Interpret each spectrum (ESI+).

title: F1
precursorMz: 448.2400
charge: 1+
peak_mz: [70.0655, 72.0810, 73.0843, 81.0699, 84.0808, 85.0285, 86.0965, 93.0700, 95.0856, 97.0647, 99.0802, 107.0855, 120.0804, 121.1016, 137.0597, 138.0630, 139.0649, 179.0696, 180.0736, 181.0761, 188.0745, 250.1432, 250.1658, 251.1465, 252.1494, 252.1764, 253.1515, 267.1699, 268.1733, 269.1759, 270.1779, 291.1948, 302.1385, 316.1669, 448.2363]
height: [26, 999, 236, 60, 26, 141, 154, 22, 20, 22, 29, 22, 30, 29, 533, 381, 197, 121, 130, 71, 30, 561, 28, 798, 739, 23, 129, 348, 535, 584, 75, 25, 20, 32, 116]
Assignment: Fragments with one fitting formula: 86.0965 C5H12N+, 85.0285 C4H5O2+, 81.0699 C6H9+, 72.0810 C4H10N+. Retention 3.4 min.

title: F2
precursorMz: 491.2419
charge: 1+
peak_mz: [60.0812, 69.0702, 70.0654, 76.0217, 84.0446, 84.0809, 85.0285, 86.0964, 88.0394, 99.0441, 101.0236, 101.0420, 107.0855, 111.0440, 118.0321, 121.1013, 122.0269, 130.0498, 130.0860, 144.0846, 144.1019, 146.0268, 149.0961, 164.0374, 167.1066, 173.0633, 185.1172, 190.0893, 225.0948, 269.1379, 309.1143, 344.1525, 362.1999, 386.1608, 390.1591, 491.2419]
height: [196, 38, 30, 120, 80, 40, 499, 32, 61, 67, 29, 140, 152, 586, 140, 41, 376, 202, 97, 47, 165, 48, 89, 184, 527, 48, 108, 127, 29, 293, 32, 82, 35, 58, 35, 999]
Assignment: Tentative composition C22H39N2O8S+. Retention 3.2 min.
Annotated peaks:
  491.2419: precursor
  390.1591: C17H28NO7S+
  362.1999: C17H32NO5S+
  344.1525: C16H26NO5S+
  269.1379: C14H21O5+
  225.0948: C12H17O2S+
  190.0893: C8H16NO2S+
  185.1172: C10H17O3+
  173.0633: C8H13O2S+
  167.1066: C10H15O2+
  164.0374: C5H10NO3S+
  149.0961: C10H13O+
  146.0268: C5H8NO2S+
  144.1019: C7H14NO2+
  144.0846: C7H14NS+
  130.0860: C6H12NO2+
  130.0498: C5H8NO3+
  122.0269: C3H8NO2S+
  121.1013: C9H13+
  118.0321: C4H8NOS+
  111.0440: C6H7O2+
  107.0855: C8H11+
  101.0420: C5H9S+
  101.0236: C4H5O3+
  99.0441: C5H7O2+
  88.0394: C3H6NO2+
  86.0964: C5H12N+
  85.0285: C4H5O2+
  84.0809: C5H10N+
  84.0446: C4H6NO+
  76.0217: C2H6NS+
  70.0654: C4H8N+
  69.0702: C5H9+
  60.0812: C3H10N+

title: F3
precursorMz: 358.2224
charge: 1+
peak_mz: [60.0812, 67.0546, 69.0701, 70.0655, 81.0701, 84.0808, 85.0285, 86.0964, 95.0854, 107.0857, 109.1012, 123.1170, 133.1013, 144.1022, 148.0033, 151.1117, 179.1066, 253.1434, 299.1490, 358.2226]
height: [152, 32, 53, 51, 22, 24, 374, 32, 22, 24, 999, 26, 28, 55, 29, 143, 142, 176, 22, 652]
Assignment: Tentative composition C18H32NO6+. This spectrum alone may not be enough to confirm it. Retention 3.2 min.
Annotated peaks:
  358.2226: precursor
  253.1434: C14H21O4+
  179.1066: C11H15O2+
  151.1117: C10H15O+
  109.1012: C8H13+
  85.0285: C4H5O2+
  69.0701: C5H9+

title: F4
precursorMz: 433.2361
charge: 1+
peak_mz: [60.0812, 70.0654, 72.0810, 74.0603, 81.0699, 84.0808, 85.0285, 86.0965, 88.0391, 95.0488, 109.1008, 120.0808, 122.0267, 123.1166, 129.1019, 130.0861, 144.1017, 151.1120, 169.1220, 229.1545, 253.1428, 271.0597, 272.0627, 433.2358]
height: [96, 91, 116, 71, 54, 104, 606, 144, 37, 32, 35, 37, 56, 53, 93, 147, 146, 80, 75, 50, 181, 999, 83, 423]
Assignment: Fragments with one fitting formula: 151.1120 C10H15O+, 144.1017 C7H14NO2+, 130.0861 C6H12NO2+, 129.1019 C6H13N2O+, 123.1166 C9H15+, 86.0965 C5H12N+, 85.0285 C4H5O2+, 84.0808 C5H10N+, 81.0699 C6H9+, 74.0603 C3H8NO+, 72.0810 C4H10N+, 70.0654 C4H8N+, 60.0812 C3H10N+. Retention 3.0 min.

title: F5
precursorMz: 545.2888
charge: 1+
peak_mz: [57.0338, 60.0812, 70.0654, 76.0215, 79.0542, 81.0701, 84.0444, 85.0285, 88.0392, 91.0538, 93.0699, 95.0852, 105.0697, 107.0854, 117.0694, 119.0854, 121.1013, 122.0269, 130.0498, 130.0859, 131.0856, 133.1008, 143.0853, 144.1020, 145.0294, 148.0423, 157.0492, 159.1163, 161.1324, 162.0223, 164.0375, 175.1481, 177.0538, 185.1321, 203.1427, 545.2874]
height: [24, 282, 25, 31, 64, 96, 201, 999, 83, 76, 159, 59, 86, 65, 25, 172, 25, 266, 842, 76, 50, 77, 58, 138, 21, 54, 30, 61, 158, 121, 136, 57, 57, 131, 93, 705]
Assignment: Fragments with one fitting formula: 161.1324 C12H17+, 159.1163 C12H15+, 144.1020 C7H14NO2+, 143.0853 C11H11+, 133.1008 C10H13+, 131.0856 C10H11+, 130.0859 C6H12NO2+, 130.0498 C5H8NO3+, 119.0854 C9H11+, 107.0854 C8H11+, 105.0697 C8H9+, 95.0852 C7H11+, 93.0699 C7H9+, 91.0538 C7H7+, 88.0392 C3H6NO2+, 85.0285 C4H5O2+, 84.0444 C4H6NO+, 81.0701 C6H9+, 79.0542 C6H7+, 60.0812 C3H10N+. Formula candidates: C26H45N2O8S+ (100% of fragment height). Retention 3.5 min.

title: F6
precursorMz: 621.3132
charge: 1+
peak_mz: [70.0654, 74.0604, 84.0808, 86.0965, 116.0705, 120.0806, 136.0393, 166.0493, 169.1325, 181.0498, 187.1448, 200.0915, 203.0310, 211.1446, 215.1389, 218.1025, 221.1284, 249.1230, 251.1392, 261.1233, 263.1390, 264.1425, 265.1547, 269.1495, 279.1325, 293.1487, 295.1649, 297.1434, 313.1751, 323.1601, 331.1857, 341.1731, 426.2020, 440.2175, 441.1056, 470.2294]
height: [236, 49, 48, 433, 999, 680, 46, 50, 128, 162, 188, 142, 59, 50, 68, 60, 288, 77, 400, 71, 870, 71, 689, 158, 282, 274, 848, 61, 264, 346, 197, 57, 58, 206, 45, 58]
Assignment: Ion C30H45N4O10+, likely [M+H]+ of C30H44N4O10; structure open. Retention 3.0 min.
Annotated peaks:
  470.2294: C25H32N3O6+
  440.2175: C24H30N3O5+
  426.2020: C23H28N3O5+
  331.1857: C15H27N2O6+
  323.1601: C16H23N2O5+
  313.1751: C15H25N2O5+
  297.1434: C14H21N2O5+
  295.1649: C15H23N2O4+
  293.1487: C15H21N2O4+
  279.1325: C14H19N2O4+
  269.1495: C13H21N2O4+
  265.1547: C14H21N2O3+
  263.1390: C14H19N2O3+
  261.1233: C14H17N2O3+
  251.1392: C13H19N2O3+
  249.1230: C13H17N2O3+
  221.1284: C12H17N2O2+
  218.1025: C9H16NO5+
  215.1389: C10H19N2O3+
  211.1446: C11H19N2O2+
  200.0915: C9H14NO4+
  187.1448: C9H19N2O2+
  169.1325: C9H17N2O+
  166.0493: C8H8NO3+
  136.0393: C7H6NO2+
  120.0806: C8H10N+
  116.0705: C5H10NO2+
  86.0965: C5H12N+
  84.0808: C5H10N+
  74.0604: C3H8NO+
  70.0654: C4H8N+

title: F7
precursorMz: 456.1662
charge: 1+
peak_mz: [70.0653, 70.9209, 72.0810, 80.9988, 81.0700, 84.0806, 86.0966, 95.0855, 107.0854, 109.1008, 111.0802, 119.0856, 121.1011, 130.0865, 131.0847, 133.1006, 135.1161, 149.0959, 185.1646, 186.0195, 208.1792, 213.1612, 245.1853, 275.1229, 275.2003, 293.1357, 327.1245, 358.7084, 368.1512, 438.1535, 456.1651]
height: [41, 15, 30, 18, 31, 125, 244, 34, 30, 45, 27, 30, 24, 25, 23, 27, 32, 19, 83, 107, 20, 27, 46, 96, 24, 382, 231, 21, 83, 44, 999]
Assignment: Neutral losses: C5H7NO3 to 327.1245. Fragments with one fitting formula: 135.1161 C10H15+, 133.1006 C10H13+, 130.0865 C6H12NO2+, 121.1011 C9H13+, 119.0856 C9H11+, 111.0802 C7H11O+, 109.1008 C8H13+, 107.0854 C8H11+, 95.0855 C7H11+, 86.0966 C5H12N+, 84.0806 C5H10N+, 81.0700 C6H9+, 72.0810 C4H10N+, 70.0653 C4H8N+. Retention 3.5 min.

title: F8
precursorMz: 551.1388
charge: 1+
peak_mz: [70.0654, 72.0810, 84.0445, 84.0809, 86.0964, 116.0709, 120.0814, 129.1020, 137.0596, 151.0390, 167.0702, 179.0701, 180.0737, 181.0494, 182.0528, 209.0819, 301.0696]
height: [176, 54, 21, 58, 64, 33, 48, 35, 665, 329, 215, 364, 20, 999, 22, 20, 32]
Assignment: Fragments with one fitting formula: 86.0964 C5H12N+, 84.0809 C5H10N+, 72.0810 C4H10N+, 70.0654 C4H8N+. Retention 3.0 min.

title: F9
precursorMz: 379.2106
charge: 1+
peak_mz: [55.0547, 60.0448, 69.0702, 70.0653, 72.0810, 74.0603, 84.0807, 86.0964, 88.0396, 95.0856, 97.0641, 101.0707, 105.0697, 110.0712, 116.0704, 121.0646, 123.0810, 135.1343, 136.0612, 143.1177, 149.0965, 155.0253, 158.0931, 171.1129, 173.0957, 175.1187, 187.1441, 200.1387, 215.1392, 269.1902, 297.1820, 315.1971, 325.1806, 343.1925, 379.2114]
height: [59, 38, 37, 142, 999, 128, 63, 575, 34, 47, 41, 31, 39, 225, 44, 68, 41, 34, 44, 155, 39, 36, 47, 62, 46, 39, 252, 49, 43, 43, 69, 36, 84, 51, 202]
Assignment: Fragments with one fitting formula: 171.1129 C8H15N2O2+, 143.1177 C7H15N2O+, 121.0646 C8H9O+, 110.0712 C5H8N3+, 86.0964 C5H12N+, 84.0807 C5H10N+, 74.0603 C3H8NO+, 72.0810 C4H10N+, 70.0653 C4H8N+, 55.0547 C4H7+. Retention 2.8 min.

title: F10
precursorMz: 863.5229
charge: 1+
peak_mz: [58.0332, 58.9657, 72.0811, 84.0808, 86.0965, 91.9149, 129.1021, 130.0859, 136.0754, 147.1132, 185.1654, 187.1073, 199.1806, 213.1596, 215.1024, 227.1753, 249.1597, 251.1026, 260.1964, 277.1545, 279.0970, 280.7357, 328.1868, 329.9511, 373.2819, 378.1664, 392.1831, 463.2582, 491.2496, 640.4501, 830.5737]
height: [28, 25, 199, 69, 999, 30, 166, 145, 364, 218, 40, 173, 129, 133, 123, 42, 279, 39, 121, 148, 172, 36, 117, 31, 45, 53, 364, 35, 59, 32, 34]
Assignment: Fragments with one fitting formula: 147.1132 C6H15N2O2+, 136.0754 C8H10NO+, 129.1021 C6H13N2O+, 86.0965 C5H12N+, 84.0808 C5H10N+, 72.0811 C4H10N+. Retention 3.1 min.

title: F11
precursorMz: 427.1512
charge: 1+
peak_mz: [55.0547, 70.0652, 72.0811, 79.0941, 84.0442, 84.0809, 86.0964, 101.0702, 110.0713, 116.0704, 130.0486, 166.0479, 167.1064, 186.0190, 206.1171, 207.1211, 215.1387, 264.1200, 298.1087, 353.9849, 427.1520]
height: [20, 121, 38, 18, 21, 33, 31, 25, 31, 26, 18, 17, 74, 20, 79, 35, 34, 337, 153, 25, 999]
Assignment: Neutral losses: C5H7NO3 to 298.1087. Fragments with one fitting formula: 116.0704 C5H10NO2+, 110.0713 C5H8N3+, 101.0702 C4H9N2O+, 86.0964 C5H12N+, 84.0809 C5H10N+, 84.0442 C4H6NO+, 72.0811 C4H10N+, 70.0652 C4H8N+, 55.0547 C4H7+. Retention 2.8 min.

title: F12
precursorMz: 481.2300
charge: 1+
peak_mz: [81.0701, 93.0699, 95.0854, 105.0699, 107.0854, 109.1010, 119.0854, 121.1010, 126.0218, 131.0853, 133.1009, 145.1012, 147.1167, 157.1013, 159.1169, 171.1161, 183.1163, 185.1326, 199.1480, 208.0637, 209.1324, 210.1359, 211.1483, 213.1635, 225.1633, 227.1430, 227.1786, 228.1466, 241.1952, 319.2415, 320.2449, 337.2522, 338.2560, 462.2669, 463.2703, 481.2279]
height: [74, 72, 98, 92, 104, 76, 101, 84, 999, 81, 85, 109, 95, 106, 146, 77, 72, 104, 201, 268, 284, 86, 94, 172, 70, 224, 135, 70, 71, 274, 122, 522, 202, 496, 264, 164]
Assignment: Tentative composition C25H34N2NaO6+. Another ion of the same compound would help confirm this. Retention 3.6 min.
Annotated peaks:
  481.2279: precursor
  337.2522: C24H33O+
  319.2415: C24H31+
  241.1952: C18H25+
  227.1786: C17H23+
  227.1430: C16H19O+
  225.1633: C17H21+
  213.1635: C16H21+
  211.1483: C16H19+
  209.1324: C16H17+
  208.0637: C13H8N2O+•
  199.1480: C15H19+
  185.1326: C14H17+
  183.1163: C14H15+
  171.1161: C13H15+
  159.1169: C12H15+
  157.1013: C12H13+
  147.1167: C11H15+
  145.1012: C11H13+
  133.1009: C10H13+
  131.0853: C10H11+
  121.1010: C9H13+
  119.0854: C9H11+
  109.1010: C8H13+
  107.0854: C8H11+
  105.0699: C8H9+
  95.0854: C7H11+
  93.0699: C7H9+
  81.0701: C6H9+

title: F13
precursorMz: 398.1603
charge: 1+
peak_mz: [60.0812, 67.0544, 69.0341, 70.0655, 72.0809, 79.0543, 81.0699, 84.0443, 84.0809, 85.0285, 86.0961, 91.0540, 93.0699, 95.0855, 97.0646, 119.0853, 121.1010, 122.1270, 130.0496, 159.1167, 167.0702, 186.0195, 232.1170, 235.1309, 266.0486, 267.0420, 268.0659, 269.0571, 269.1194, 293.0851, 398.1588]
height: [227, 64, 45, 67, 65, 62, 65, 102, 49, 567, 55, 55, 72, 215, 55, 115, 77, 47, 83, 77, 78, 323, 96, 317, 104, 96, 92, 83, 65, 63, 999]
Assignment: Fragments with one fitting formula: 159.1167 C12H15+, 130.0496 C5H8NO3+, 121.1010 C9H13+, 119.0853 C9H11+, 97.0646 C6H9O+, 95.0855 C7H11+, 93.0699 C7H9+, 91.0540 C7H7+, 86.0961 C5H12N+, 85.0285 C4H5O2+, 84.0809 C5H10N+, 84.0443 C4H6NO+, 81.0699 C6H9+, 79.0543 C6H7+, 72.0809 C4H10N+, 70.0655 C4H8N+, 69.0341 C4H5O+, 67.0544 C5H7+, 60.0812 C3H10N+. Retention 3.4 min.

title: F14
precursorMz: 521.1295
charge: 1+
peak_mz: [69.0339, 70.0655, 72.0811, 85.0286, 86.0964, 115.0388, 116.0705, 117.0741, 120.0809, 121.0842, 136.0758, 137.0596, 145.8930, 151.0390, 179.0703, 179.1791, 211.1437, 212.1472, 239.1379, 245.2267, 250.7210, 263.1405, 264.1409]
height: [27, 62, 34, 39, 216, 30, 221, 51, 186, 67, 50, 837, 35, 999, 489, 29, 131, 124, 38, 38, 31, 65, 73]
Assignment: Fragments with one fitting formula: 136.0758 C8H10NO+, 120.0809 C8H10N+, 116.0705 C5H10NO2+, 86.0964 C5H12N+, 70.0655 C4H8N+. Formula candidates: C25H21N4O9+ (81% of fragment height). Retention 3.0 min.

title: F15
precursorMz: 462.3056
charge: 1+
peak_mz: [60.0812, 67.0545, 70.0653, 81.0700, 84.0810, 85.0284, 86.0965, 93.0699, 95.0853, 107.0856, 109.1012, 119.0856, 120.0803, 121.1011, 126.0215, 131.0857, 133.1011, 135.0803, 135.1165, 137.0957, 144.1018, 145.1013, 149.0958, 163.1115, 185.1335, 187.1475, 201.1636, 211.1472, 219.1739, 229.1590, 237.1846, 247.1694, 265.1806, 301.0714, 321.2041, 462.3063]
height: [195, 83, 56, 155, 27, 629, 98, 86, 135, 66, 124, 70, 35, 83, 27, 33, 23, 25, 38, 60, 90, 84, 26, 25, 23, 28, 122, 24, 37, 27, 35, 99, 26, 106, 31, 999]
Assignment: Ion C23H44NO8+, likely [M+H]+ of C23H43NO8; structure open. Likely class: Fatty Acyls. Retention 3.3 min.
Annotated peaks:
  462.3063: precursor
  247.1694: C16H23O2+
  237.1846: C15H25O2+
  229.1590: C16H21O+
  219.1739: C15H23O+
  201.1636: C15H21+
  187.1475: C14H19+
  149.0958: C10H13O+
  145.1013: C11H13+
  144.1018: C7H14NO2+
  137.0957: C9H13O+
  135.1165: C10H15+
  131.0857: C10H11+
  121.1011: C9H13+
  120.0803: C8H10N+
  119.0856: C9H11+
  109.1012: C8H13+
  107.0856: C8H11+
  95.0853: C7H11+
  93.0699: C7H9+
  86.0965: C5H12N+
  85.0284: C4H5O2+
  84.0810: C5H10N+
  81.0700: C6H9+
  70.0653: C4H8N+
  67.0545: C5H7+
  60.0812: C3H10N+

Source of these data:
Source: Mus musculus
MS platform: Q Exactive
Run details: time: surgery; treatment: MV; latitude and longitude as deposited: 42.06 N, 87.67 W; method: C18 reverse phase, positive mode, Q Exactive; strain: C57BL/6N; extract: methanol-water (1:1); sleep: ad libitum; material: stool
Data set: ONR Primary - Stool
Keywords: sleep, GNPS, ONR, Stool, Metabolomics
